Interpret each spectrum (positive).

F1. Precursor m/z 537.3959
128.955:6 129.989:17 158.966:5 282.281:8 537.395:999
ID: Ion formula probably C35H53O4+. This scan alone may not settle the call. Retention time: 311 s.

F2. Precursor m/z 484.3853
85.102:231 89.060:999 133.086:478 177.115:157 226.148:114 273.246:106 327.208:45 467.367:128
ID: Tentatively CCCCCCCCCCOCCOCCOCCOCCOCCOCCOCCO or a related isomer (C24H50O8, [M+NH4]+). Class: Organooxygen compounds. (p = 0.64). Retention time: 311 s.
Structure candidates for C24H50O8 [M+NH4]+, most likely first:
CCCCCCCCCCOCCOCCOCCOCCOCCOCCOCCO (0.64)
not listed (0.36)
Annotated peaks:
m/z 85.102 C6H13+
m/z 89.060 C4H9O2+
m/z 133.086 C6H13O3+
m/z 177.115 C11H15NO+•

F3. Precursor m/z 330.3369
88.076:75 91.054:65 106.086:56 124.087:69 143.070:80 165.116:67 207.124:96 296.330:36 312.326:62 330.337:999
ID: Composition C20H44NO2+; not identified further. This scan alone may not settle the call. Retention time: 312 s.

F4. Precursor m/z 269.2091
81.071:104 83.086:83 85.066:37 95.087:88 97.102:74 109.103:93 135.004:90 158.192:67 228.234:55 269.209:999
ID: No formula scored well. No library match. Retention time: 312 s.

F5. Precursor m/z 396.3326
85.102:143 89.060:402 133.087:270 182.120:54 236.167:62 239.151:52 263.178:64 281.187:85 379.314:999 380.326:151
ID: Composition C20H46NO6+; not identified further. This scan alone may not settle the call. Some main peaks are unassigned, so the spectrum may be mixed. Retention time: 312 s.

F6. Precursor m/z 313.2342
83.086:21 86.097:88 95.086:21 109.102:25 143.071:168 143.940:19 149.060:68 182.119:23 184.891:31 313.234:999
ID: No formula scored well. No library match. Retention time: 313 s.

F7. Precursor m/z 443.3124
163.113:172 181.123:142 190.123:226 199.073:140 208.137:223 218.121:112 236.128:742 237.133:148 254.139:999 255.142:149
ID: Ion formula probably C23H43N2O6+. Another ion of the same compound would help confirm this. (p = 0.51). Retention time: 315 s.
Annotated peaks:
m/z 163.113 C11H15O+
m/z 181.123 C11H17O2+
m/z 190.123 C12H16NO+
m/z 236.128 C13H18NO3+
m/z 254.139 C13H20NO4+

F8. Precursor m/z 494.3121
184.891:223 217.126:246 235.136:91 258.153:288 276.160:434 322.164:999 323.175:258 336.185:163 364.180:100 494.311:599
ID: Composition C27H44NO7+; not identified further. This scan alone may not settle the call. (p = 0.93). Retention time: 315 s.
Annotated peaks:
m/z 276.160 C16H22NO3+
m/z 322.164 C17H24NO5+
m/z 494.311 C27H44NO7+ precursor

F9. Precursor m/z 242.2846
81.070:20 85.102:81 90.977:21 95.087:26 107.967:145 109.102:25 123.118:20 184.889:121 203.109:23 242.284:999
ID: Composition C16H36N+; not identified further. This scan alone may not settle the call. Retention time: 316 s.

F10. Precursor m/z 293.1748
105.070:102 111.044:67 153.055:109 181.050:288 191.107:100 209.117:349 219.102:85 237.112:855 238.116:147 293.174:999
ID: Likely formula C17H24O4 ([M+H]+, ion C17H25O4+). (p = 0.81). Retention time: 316 s.
Annotated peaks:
m/z 105.070 C8H9+
m/z 111.044 C6H7O2+
m/z 153.055 C8H9O3+
m/z 181.050 C9H9O4+
m/z 191.107 C12H15O2+
m/z 209.117 C12H17O3+
m/z 219.102 C13H15O3+
m/z 237.112 C13H17O4+
m/z 293.174 C17H25O4+ precursor

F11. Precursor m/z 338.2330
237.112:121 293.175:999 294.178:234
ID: Ion formula probably C19H32NO4+. Another ion of the same compound would help confirm this. (p = 0.80). Retention time: 316 s.
Annotated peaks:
m/z 237.112 C13H17O4+
m/z 293.175 C17H25O4+

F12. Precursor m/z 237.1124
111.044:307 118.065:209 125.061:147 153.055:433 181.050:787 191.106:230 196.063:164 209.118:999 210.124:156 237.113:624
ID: Composition C13H17O4+; not identified further. This scan alone may not settle the call. (p = 0.96). Retention time: 317 s.
Annotated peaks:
m/z 111.044 C6H7O2+
m/z 153.055 C8H9O3+
m/z 181.050 C9H9O4+
m/z 191.106 C12H15O2+
m/z 209.118 C12H17O3+
m/z 237.113 C13H17O4+ precursor

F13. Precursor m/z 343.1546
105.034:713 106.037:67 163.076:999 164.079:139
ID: Tentatively Di(propylene glycol) dibenzoate, CC(COCC(C)OC(=O)c1ccccc1)OC(=O)c1ccccc1 (C20H22O5, [M+H]+). Class: Benzene and substituted derivatives. (p = 0.61). Retention time: 317 s.
Structure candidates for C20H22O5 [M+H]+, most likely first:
Di(propylene glycol) dibenzoate, CC(COCC(C)OC(=O)c1ccccc1)OC(=O)c1ccccc1 (0.61)
2-(2-benzoyloxypropoxy)propyl benzoate, CC(COC(=O)c1ccccc1)OCC(C)OC(=O)c1ccccc1 (0.11)
3-(3-benzoyloxypropoxy)propyl benzoate, O=C(OCCCOCCCOC(=O)c1ccccc1)c1ccccc1 (0.10)
2-(1-benzoyloxypropan-2-yloxy)propyl benzoate, CC(COC(=O)c1ccccc1)OC(C)COC(=O)c1ccccc1 (0.09)
not listed (0.09)
Annotated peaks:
m/z 105.034 C7H5O+
m/z 163.076 C10H11O2+

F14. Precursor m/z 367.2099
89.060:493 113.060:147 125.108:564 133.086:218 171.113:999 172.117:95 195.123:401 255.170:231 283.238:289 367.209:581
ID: No formula scored well. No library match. Retention time: 320 s.

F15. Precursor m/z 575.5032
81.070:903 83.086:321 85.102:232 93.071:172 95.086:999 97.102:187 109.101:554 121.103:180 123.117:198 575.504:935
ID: Ranked ion formulas (unconfirmed): C37H67O4+ (42% of fragment height). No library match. Retention time: 321 s.

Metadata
Organism or sample type: Zea mays
MS platform: Q-Exactive
Preparation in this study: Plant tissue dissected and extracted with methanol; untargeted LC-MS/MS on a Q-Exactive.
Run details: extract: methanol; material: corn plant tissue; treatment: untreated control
Title: Corn-Bacillus Interaction V
Keywords: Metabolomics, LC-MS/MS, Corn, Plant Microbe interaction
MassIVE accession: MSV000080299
